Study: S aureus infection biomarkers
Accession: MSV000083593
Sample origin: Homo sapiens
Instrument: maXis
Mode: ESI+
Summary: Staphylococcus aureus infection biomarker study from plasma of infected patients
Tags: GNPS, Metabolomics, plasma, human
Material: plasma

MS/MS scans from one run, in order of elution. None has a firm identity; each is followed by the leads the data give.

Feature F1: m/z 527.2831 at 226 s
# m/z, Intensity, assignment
461.250, 11.1, C26H37O7+
316.237, 13.0, 
315.233, 30.8, 
298.223, 20.7, 
297.219, 66.7, C21H29O+
285.220, 22.5, C20H29O+
280.212, 14.6, 
279.210, 61.8, C21H27+
273.217, 19.1, C19H29O+
269.225, 11.9, C20H29+
267.209, 44.9, C20H27+
256.212, 27.4, 
255.210, 100.0, C19H27+
223.143, 12.4, 
215.140, 12.6, C15H19O+
209.132, 11.9, C16H17+
197.131, 25.5, C15H17+
189.128, 9.7, C13H17O+
185.130, 16.7, C14H17+
173.132, 18.8, C13H17+
171.115, 20.7, C13H15+
169.100, 17.5, C13H13+
159.115, 22.1, C12H15+
157.100, 15.9, C12H13+
147.115, 12.2, C11H15+
145.100, 16.5, C11H13+
141.015, 22.8, C6H5O4+
131.081, 11.2, 
Which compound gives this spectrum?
Ion C27H43O10+, likely [M+H]+ of C27H42O10; structure open.

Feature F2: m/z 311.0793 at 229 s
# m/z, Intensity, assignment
311.080, 9.1, C12H15N4O4S+ (precursor)
245.102, 12.6, C12H13N4O2+
230.079, 5.7, 
218.022, 9.4, C6H8N3O4S+
173.057, 12.8, 
157.079, 7.4, 
156.075, 100.0, C6H10N3O2+
156.010, 28.0, C6H6NO2S+
155.068, 5.6, C8H11O3+
154.060, 13.1, C6H8N3O2+
141.052, 6.6, 
108.043, 43.5, C6H6NO+
92.048, 10.2, C6H6N+
What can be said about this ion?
[M+H]+ of C12H14N4O4S, probably Sulfadimethoxine, COc1cc(NS(=O)(=O)c2ccc(N)cc2)nc(OC)n1. Likely class: Benzene and substituted derivatives.
Structure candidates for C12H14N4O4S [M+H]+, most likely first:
- 79% Sulfadimethoxine, COc1cc(NS(=O)(=O)c2ccc(N)cc2)nc(OC)n1
- 9% sulphamoprine, COc1cc(OC)nc(NS(=O)(=O)c2ccc(N)cc2)n1
- 5% Sulfadoxine, COc1ncnc(NS(=O)(=O)c2ccc(N)cc2)c1OC
- 7% something else

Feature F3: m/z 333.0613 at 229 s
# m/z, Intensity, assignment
333.062, 11.9, C12H14N4NaO4S+ (precursor)
331.226, 7.0, 
284.110, 8.7, 
283.099, 17.5, 
257.118, 5.9, 
255.111, 30.0, 
242.096, 34.9, 
241.095, 100.0, C12H14N2NaO2+
240.090, 8.1, 
237.106, 7.1, 
229.096, 19.0, 
229.051, 5.4, 
228.086, 9.5, 
227.115, 8.7, 
227.083, 6.8, 
226.072, 78.9, 
225.066, 8.1, 
224.071, 7.2, C11H14NO2S+
213.099, 40.3, C11H14N2NaO+
212.090, 9.3, C10H14NO4+
199.082, 8.4, 
198.077, 6.8, 
184.105, 7.2, 
184.055, 5.4, 
161.134, 5.5, 
122.059, 7.0, C7H8NO+
98.973, 9.1, H3O4S+
93.070, 9.8, C7H9+
What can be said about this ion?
[M+Na]+ of C12H14N4O4S, probably Sulfadimethoxine, COc1cc(NS(=O)(=O)c2ccc(N)cc2)nc(OC)n1. This ion alone may not settle the call.

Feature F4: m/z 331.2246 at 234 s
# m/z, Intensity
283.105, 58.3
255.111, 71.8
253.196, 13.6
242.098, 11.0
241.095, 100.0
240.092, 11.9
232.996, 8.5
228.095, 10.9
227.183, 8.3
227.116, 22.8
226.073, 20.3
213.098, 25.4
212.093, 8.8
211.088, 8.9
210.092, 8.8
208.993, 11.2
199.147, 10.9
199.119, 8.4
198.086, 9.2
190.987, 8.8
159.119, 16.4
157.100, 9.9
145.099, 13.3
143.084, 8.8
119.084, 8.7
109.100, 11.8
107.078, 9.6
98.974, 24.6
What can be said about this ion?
Best ion formula, uncertain: C21H31O3+. Possibly formed in the source. Much of the strong signal is not assigned to this ion.

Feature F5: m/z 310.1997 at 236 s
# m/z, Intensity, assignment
310.199, 9.5, C17H28NO4+ (precursor)
251.130, 7.3, 
245.104, 4.7, 
173.055, 10.4, 
157.049, 15.3, C7H9O4+
156.076, 40.1, 
156.010, 13.0, 
154.063, 7.1, C11H8N+
149.100, 4.3, 
147.082, 8.6, 
145.103, 5.0, 
144.102, 27.3, C7H14NO2+
121.097, 6.4, 
108.043, 26.0, C6H6NO+
107.086, 7.8, C8H11+
105.068, 14.6, C8H9+
93.069, 9.0, C7H9+
85.027, 100.0, C4H5O2+
81.068, 8.3, C6H9+
Annotation?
A weak lead: CAR 10:3, C17H27NO4, [M+H]+.

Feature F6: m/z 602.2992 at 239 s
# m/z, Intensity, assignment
331.226, 9.1, 
301.118, 4.3, C21H17O2+
300.118, 4.5, 
284.248, 8.4, 
283.243, 20.2, C18H35S+
271.206, 8.7, 
255.114, 4.5, C20H15+
238.150, 4.5, 
215.179, 4.3, 
205.087, 12.0, 
204.085, 51.6, C8H14NO5+
204.045, 6.3, 
186.074, 48.2, C8H12NO4+
179.067, 4.3, C10H11O3+
173.137, 5.8, 
169.068, 15.9, 
168.064, 52.0, C8H10NO3+
163.145, 5.7, 
149.131, 9.0, C11H17+
145.101, 12.5, C11H13+
144.063, 32.5, C6H10NO3+
139.058, 5.3, 
138.054, 100.0, C7H8NO2+
133.100, 17.4, C10H13+
127.057, 5.8, 
126.054, 28.1, C6H8NO2+
109.029, 4.4, 
105.068, 4.9, C8H9+
Which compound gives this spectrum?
Best ion formula, uncertain: C29H48NO10S+.

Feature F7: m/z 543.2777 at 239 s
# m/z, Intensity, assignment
348.223, 12.0, 
347.218, 28.9, C21H31O4+
332.229, 27.2, 
331.226, 100.0, C21H31O3+
329.210, 27.6, C21H29O3+
314.217, 11.5, 
313.216, 39.3, C21H29O2+
311.198, 12.0, 
295.196, 17.4, 
283.205, 26.1, C20H27O+
272.206, 10.0, 
271.205, 75.5, C19H27O+
269.185, 17.5, C19H25O+
254.195, 6.4, 
253.193, 28.4, C19H25+
231.133, 6.3, 
211.148, 7.6, C16H19+
189.125, 7.9, C13H17O+
185.090, 6.5, 
175.113, 14.7, 
173.096, 8.8, C12H13O+
161.094, 18.2, C11H13O+
159.027, 8.5, C6H7O5+
149.131, 10.8, C11H17+
141.016, 33.2, C6H5O4+
119.083, 7.3, C9H11+
113.020, 6.6, C5H5O3+
107.084, 6.8, C8H11+
Best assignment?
[M+H]+ of C27H42O11; a weak lead is Cortolone-3-glucuronide, CC12CC(OC3OC(C(=O)O)C(O)C(O)C3O)CCC1CCC1C2C(=O)CC2(C)C1CCC2(O)C(O)CO or something close to it.
Structure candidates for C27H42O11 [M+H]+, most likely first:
- 23% CC12CCC(OC3OC(C(=O)O)C(O)C(O)C3O)CC1CCC1C2C(=O)CC2(C)C1CCC2(O)C(O)CO
- 13% Cortolone-3-glucuronide, CC12CC(OC3OC(C(=O)O)C(O)C(O)C3O)CCC1CCC1C2C(=O)CC2(C)C1CCC2(O)C(O)CO
- 5% CC12CCC(O)CC1CCC1C2C(O)CC2(C)C1CCC2(O)C(=O)COC1OC(C(=O)O)C(O)C(O)C1O
- 59% something else

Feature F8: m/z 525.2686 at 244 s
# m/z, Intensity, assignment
349.237, 6.6, C21H33O4+
332.227, 8.5, 
331.226, 34.1, C21H31O3+
319.227, 21.5, C20H31O3+
314.218, 15.7, 
313.215, 70.1, C21H29O2+
302.218, 21.6, 
301.214, 100.0, C20H29O2+
296.207, 15.4, 
295.205, 59.6, C21H27O+
285.221, 7.3, C20H29O+
283.205, 30.7, C20H27O+
277.195, 15.6, C21H25+
271.203, 12.4, C19H27O+
267.208, 14.1, C20H27+
255.210, 9.6, C19H27+
254.199, 7.1, 
253.193, 26.9, C19H25+
251.178, 6.4, C19H23+
227.178, 10.1, C17H23+
213.124, 7.3, C15H17O+
205.158, 9.0, C14H21O+
201.125, 6.2, C14H17O+
159.114, 6.9, C12H15+
147.115, 6.4, C11H15+
145.099, 7.9, C11H13+
143.084, 6.4, C11H11+
141.016, 9.6, C6H5O4+
What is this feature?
Ion C27H41O10+, likely [M+H]+ of C27H40O10; structure open.
Structure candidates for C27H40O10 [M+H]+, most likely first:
- 8% CC12CC(=O)C3C(CCC4CC(O)CCC43C)C1CCC2C(=O)COC1OC(C(=O)O)C(O)C(O)C1O
- 7% CC12CC(=O)C3C(CCC4CC(OC5OC(C(=O)O)C(O)C(O)C5O)CCC43C)C1CCC2C(=O)CO
- 3% CC12CCC(=O)CC1CCC1C2CCC2(C)C1CCC2(O)C(=O)COC1OC(C(=O)O)C(O)C(O)C1O (in silico)
- 82% something else

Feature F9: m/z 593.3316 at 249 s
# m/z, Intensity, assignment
593.331, 7.1, C33H45N4O6+ (precursor)
591.316, 10.6, 
469.256, 4.9, C28H37O6+
468.246, 7.7, 
467.240, 5.1, C28H35O6+
466.232, 5.2, 
345.174, 8.0, 
344.170, 49.3, 
343.164, 100.0, 
Annotation?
Ion C33H45N4O6+, likely [M+H]+ of C33H44N4O6; structure open.
Structure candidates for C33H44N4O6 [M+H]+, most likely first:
- 12% CCC1=C(C)C(=O)NC1CC1=NC(=Cc2[nH]c(CC3NC(=O)C(CC)C3C)c(C)c2CCC(=O)O)C(CCC(=O)O)=C1C (in silico)
- 4% CCC=C(C)C(Cc1[nH]c(C=C2N=C(CC3NC(=O)C(C)=C3CC)C(C)=C2CCC(=O)O)c(CCC(=O)O)c1C)NC=O
- 84% something else

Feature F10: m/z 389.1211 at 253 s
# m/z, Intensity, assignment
186.098, 12.6, 
185.094, 100.0, C13H13O+
170.071, 11.0, 
154.076, 4.4, 
Which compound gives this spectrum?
Best ion formula, uncertain: C20H21O8+.

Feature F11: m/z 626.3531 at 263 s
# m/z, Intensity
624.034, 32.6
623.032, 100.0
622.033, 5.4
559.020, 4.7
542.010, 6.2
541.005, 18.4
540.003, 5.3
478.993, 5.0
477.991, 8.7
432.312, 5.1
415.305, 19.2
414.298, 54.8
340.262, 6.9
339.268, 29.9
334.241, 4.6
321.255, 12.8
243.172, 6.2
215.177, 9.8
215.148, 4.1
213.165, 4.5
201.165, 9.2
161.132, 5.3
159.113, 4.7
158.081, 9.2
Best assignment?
Ion C32H52NO11+, likely [M+H]+ of C32H51NO11; structure open. Much of the strong signal is not assigned to this ion.

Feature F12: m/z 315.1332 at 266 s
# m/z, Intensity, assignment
283.103, 9.4, C16H15N2O3+
256.116, 10.6, 
255.110, 58.3, C15H15N2O2+
242.100, 21.8, 
241.095, 100.0, C14H13N2O2+
240.086, 54.8, 
239.087, 19.1, 
228.077, 9.5, 
227.117, 60.3, C14H15N2O+
227.079, 10.4, C13H11N2O2+
226.074, 20.2, 
225.105, 13.6, 
225.065, 11.7, C13H9N2O2+
213.104, 17.5, 
212.095, 33.6, 
211.089, 14.3, 
210.093, 18.7, 
199.120, 12.0, C13H15N2+
199.089, 9.5, 
198.080, 28.2, 
197.068, 14.2, C12H9N2O+
195.058, 9.5, 
186.094, 9.2, 
184.108, 10.1, 
184.081, 8.5, 
170.078, 12.2, C8H12NO3+
144.079, 10.6, C10H10N+
133.097, 8.8, C5H13N2O2+
Identity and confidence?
Ion C17H19N2O4+, likely [M+H]+ of C17H18N2O4; structure open.

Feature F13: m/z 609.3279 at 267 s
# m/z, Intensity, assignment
359.187, 6.3, 
358.185, 23.9, 
357.180, 17.4, 
304.173, 8.3, 
303.169, 37.2, 
181.104, 11.5, 
180.100, 100.0, C10H14NO2+
124.074, 6.3, C7H10NO+
What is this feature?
Ion C33H45N4O7+, likely [M+H]+ of C33H44N4O7; structure open.
Structure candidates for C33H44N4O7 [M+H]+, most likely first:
- 24% CCC1=C(C)C(Cc2[nH]c(Cc3[nH]c(CC4NC(=O)C(C)=C4CCO)c(C)c3CCC(=O)O)c(CCC(=O)O)c2C)NC1=O
- 10% CCC1C(=O)NC(Cc2[nH]c(Cc3[nH]c(C=C4NC(=O)C(C)C4CC)c(C)c3CCC(=O)O)c(CCC(=O)O)c2C)C1=CO
- 66% something else

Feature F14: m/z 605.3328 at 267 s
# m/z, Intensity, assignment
605.332, 10.1, C34H45N4O6+ (precursor)
481.254, 4.7, C29H37O6+
480.250, 4.9, 
358.184, 27.5, 
357.180, 100.0, 
180.101, 6.7, C10H14NO2+
Which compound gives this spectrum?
Ion C34H45N4O6+, likely [M+H]+ of C34H44N4O6; structure open.
Structure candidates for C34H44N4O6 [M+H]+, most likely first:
- 14% C=CC1=C(C)C(Cc2[nH]c(CC3N=C(CC4NC(=O)C(C)C4=CC)C(C)=C3CCC(=O)O)c(CCC(=O)OC)c2C)NC1=O
- 86% something else

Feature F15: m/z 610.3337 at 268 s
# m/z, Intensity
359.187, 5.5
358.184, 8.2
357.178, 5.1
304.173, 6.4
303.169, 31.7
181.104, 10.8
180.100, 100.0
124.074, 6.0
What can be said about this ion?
Ion C33H45N4O7+, likely [M+H]+ of C33H44N4O7; structure open. The selected precursor is its M+1 isotope peak.

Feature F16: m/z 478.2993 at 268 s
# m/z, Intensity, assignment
478.302, 18.4, 
399.342, 8.8, 
398.341, 28.1, C27H44NO+
382.332, 4.8, 
381.332, 30.7, 
380.329, 100.0, C27H42N+
Which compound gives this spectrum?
Best ion formula, uncertain: C27H44NO4S+.

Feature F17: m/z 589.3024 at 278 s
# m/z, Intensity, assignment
589.299, 13.0, C33H41N4O6+ (precursor)
558.021, 4.8, 
467.239, 14.2, 
466.234, 96.0, 
465.224, 72.5, C28H33O6+
464.217, 100.0, 
464.145, 6.3, 
448.214, 5.3, C26H30N3O4+
447.224, 11.3, 
423.238, 5.2, 
422.250, 9.0, 
421.238, 34.2, 
407.211, 10.4, 
406.210, 32.0, 
405.217, 6.3, 
392.195, 12.7, 
374.287, 4.7, 
349.213, 8.4, C24H29O2+
348.202, 32.3, C22H26N3O+
348.168, 7.2, 
346.186, 26.8, 
333.186, 4.3, 
301.151, 8.9, 
300.143, 5.1, 
299.140, 29.8, C22H19O+
147.115, 4.6, C11H15+
Best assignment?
Ion C33H41N4O6+, likely [M+H]+ of C33H40N4O6; structure open.
Structure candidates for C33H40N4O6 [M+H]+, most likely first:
- 13% CC=C1C(=CC2=NC(=Cc3[nH]c(CC4NC(=O)C(CC)=C4C)c(C)c3CCC(=O)O)C(CCC(=O)O)=C2C)NC(=O)C1C (in silico)
- 87% something else

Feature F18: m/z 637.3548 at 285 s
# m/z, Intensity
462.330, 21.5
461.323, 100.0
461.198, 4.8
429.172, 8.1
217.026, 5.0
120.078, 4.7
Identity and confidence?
Best ion formula, uncertain: C32H54NaO11+. Likely class: Steroids and steroid derivatives.

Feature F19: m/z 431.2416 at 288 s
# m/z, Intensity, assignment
431.243, 11.6, C25H35O6+ (precursor)
339.268, 5.1, 
257.217, 4.2, 
256.212, 30.7, 
255.209, 100.0, C19H27+
215.175, 6.4, 
213.164, 12.4, C16H21+
199.143, 13.1, 
187.145, 7.2, C14H19+
185.129, 5.9, C14H17+
175.145, 6.2, C13H19+
173.131, 25.6, C13H17+
162.133, 6.7, 
161.130, 36.6, C12H17+
160.120, 6.4, 
159.115, 28.5, C12H15+
149.133, 5.9, C11H17+
148.118, 5.4, 
147.114, 40.2, C11H15+
145.102, 15.1, 
143.082, 4.9, 
135.116, 10.2, C10H15+
133.097, 9.9, 
131.088, 7.7, 
121.101, 5.6, C9H13+
119.082, 5.4, 
107.084, 5.0, C8H11+
105.070, 7.2, C8H9+
Annotation?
Likely Androsterone glucuronide, CC12CCC3C(CCC4CC(OC5OC(C(=O)O)C(O)C(O)C5O)CCC43C)C1CCC2=O or a close isomer (C25H38O8, [M+H-2H2O]+).
Structure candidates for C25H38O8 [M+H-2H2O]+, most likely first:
- 81% Androsterone glucuronide, CC12CCC3C(CCC4CC(OC5OC(C(=O)O)C(O)C(O)C5O)CCC43C)C1CCC2=O
- 6% 5alpha-dihydrotestosterone 17-O-(beta-glucuronate), CC12CCC(=O)CC1CCC1C2CCC2(C)C(OC3OC(C(=O)O)C(O)C(O)C3O)CCC12
- 13% something else
